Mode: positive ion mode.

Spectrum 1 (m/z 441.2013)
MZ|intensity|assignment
347.1631|4.7|C18H23N2O5+ (C6H6O lost)
265.1537|8.4|
248.1272|5.1|
213.1278|5.1|C15H17O+
178.0605|12.8|
177.0547|100.0|C10H9O3+
173.1326|6.4|C13H17+
169.1043|4.4|
161.0982|5.0|
157.1043|7.8|
149.0621|4.7|
145.0301|34.2|C9H5O2+
133.1022|4.6|C10H13+
117.0360|7.4|
Interpretation: [M+H]+ of C24H28N2O6; best candidate, uncertain: Diferuloyl putrescine, COc1cc(C=CC(=O)NCCCCNC(=O)C=Cc2ccc(O)c(OC)c2)ccc1O. Class: Cinnamic acids and derivatives. Elutes at 3.8 min.
Structure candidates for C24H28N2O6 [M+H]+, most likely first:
  Diferuloyl putrescine, COc1cc(C=CC(=O)NCCCCNC(=O)C=Cc2ccc(O)c(OC)c2)ccc1O (50%)
  COc1cc(C=CC(=O)N(CCCCN)C(=O)C=Cc2ccc(O)c(OC)c2)ccc1O (4%)
  COc1cc(C=CC(=O)Oc2ccc(C=CC(=O)NCCCCN)cc2OC)ccc1O (in silico) (3%)
  none of these (43%)

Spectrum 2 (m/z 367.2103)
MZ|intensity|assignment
349.1986|33.8|
331.1885|68.1|
303.1941|78.9|
285.1836|100.0|
275.1973|36.0|
267.1732|39.9|
257.1888|53.7|
241.1592|35.0|C17H21O+ (C3H10O5 lost)
215.1428|35.1|C15H19O+ (C5H12O5 lost)
177.0925|44.7|C11H13O2+ (C9H18O4 lost)
175.1117|39.8|C12H15O+ (C8H16O5 lost)
161.1344|40.5|C12H17+
159.1173|48.4|C12H15+
145.1030|34.0|C11H13+
Interpretation: Ion C20H31O6+, likely [M+H]+ of C20H30O6; structure open. This scan alone may not settle the call. Elutes at 3.9 min.

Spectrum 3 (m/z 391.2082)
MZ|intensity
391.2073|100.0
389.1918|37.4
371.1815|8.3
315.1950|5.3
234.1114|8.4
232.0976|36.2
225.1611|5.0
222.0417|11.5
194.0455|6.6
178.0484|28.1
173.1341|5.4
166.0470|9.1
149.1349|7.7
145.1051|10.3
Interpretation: Small ions: 173.1341 C13H17+. No formula scored well. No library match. Elutes at 3.9 min.

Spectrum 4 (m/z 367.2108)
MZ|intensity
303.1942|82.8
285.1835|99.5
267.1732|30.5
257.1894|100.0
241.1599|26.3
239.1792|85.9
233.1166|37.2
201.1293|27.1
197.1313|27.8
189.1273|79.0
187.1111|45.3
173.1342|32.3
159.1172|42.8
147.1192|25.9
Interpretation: Ion C20H31O6+, likely [M+H]+ of C20H30O6; structure open. Elutes at 3.9 min.

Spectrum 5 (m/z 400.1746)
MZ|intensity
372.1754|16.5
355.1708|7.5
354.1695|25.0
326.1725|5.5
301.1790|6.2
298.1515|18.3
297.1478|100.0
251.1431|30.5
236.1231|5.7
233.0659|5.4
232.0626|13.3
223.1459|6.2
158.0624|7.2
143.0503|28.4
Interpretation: Ion formula C22H26NO6+; adduct and structure open. This scan alone may not settle the call. Elutes at 3.9 min.

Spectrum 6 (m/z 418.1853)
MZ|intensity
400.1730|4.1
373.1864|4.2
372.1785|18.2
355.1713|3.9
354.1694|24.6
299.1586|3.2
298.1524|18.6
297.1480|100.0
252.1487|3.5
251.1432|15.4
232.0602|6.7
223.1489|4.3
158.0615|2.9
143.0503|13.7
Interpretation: Ion formula C22H28NO7+; adduct and structure open. Elutes at 3.9 min.

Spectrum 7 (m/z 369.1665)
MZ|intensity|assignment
305.2114|30.3|
287.1998|100.0|
285.1825|29.0|C17H26NaO2+ (C3O3 lost)
275.1993|37.5|
269.1902|63.7|
257.1901|39.0|
251.1792|39.9|
185.1308|35.7|
173.1351|57.6|
159.1197|37.1|
147.1180|65.5|C11H15+
119.0875|29.2|
107.0899|31.2|
105.0733|28.2|
Interpretation: Ion formula C20H26NaO5+; adduct and structure open. This scan alone may not settle the call. Elutes at 4.0 min.

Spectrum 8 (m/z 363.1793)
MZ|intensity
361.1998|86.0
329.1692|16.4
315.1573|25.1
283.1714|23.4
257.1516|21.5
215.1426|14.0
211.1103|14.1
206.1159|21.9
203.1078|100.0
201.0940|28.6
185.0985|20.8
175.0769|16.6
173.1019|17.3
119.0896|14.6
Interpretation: Ion formula C20H27O6+; adduct and structure open. Elutes at 4.0 min.

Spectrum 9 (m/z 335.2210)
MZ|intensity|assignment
289.2172|45.7|C19H29O2+ (CH2O2 lost)
253.1940|28.3|
243.2138|26.3|
201.1636|24.6|C15H21+ (C5H10O4 lost)
173.1332|80.5|C13H17+ (C7H14O4 lost)
161.1340|33.2|C12H17+ (C8H14O4 lost)
159.1185|55.5|C12H15+ (C8H16O4 lost)
157.1024|42.9|C12H13+ (C8H18O4 lost)
147.1174|78.4|C11H15+ (C9H16O4 lost)
145.1021|100.0|C11H13+ (C9H18O4 lost)
135.1178|46.8|C10H15+
133.1033|72.0|
131.0863|31.0|C10H11+
121.1034|53.1|
Interpretation: Ion C20H31O4+, likely [M+H]+ of C20H30O4; structure open. Elutes at 4.1 min.

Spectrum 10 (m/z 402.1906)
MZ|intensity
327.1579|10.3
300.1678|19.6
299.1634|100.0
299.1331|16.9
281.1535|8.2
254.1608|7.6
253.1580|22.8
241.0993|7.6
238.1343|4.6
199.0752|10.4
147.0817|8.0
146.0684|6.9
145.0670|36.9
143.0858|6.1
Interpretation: Best ion formula, uncertain: C22H28NO6+. This scan alone may not settle the call. Elutes at 4.2 min.

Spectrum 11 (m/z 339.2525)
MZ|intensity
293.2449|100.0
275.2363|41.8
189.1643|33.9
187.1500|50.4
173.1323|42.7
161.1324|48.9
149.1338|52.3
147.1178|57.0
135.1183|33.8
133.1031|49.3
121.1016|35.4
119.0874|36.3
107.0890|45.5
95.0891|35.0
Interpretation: Ion formula C20H35O4+; adduct and structure open. This scan alone may not settle the call. Elutes at 4.2 min.

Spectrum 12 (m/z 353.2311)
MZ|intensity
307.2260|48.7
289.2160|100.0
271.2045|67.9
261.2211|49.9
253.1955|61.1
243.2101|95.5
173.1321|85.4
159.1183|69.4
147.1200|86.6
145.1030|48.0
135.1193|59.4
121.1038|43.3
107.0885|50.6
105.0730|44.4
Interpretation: Ion formula C20H33O5+; adduct and structure open. This scan alone may not settle the call. Elutes at 4.2 min.

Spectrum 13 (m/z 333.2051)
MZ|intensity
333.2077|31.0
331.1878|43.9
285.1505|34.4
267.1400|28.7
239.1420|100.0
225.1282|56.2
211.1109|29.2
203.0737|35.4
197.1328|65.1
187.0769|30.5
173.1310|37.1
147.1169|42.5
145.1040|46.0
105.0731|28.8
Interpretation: Ion C20H29O4+, likely [M+H]+ of C20H28O4; structure open. Elutes at 4.2 min.

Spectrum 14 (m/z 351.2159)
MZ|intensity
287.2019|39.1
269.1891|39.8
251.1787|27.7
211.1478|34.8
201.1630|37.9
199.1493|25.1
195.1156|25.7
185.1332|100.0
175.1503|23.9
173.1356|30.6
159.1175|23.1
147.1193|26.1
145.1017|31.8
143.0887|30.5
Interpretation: Ion formula C20H31O5+; adduct and structure open. This scan alone may not settle the call. Elutes at 4.2 min.

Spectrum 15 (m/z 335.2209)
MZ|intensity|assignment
299.1992|35.0|
289.2148|41.0|
271.2054|64.4|C19H27O+ (CH2O2 + H2O lost)
253.1944|73.9|
211.1496|34.4|
197.1342|45.6|
187.1474|30.9|
173.1329|100.0|C13H17+ (C7H14O4 lost)
171.1175|62.7|C13H15+ (C7H16O4 lost)
161.1344|51.8|C12H17+ (C8H14O4 lost)
159.1175|76.2|C12H15+ (C8H16O4 lost)
147.1178|53.0|C11H15+ (C9H16O4 lost)
145.1018|49.2|C11H13+ (C9H18O4 lost)
119.0868|35.7|C9H11+
Interpretation: Ion C20H31O4+, likely [M+H]+ of C20H30O4; structure open. Elutes at 4.5 min.

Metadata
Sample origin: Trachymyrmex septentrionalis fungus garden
Mass spectrometer: maXis
Study design: Fungus gardens of the fungus-growing ant Trachymyrmex septentrionalis were treated with Trichoderma sp. JKS1884 or PBS control or left untreated (dry), with or without ants. Fungus garden and ant extracts were sampled at day 0, 2 and 4 to follow metabolite changes during colonization.
Extract: dichloromethane:methanol 2:1
Material: fungus garden
Time: day 2
Treatment: untreated (dry)
Project: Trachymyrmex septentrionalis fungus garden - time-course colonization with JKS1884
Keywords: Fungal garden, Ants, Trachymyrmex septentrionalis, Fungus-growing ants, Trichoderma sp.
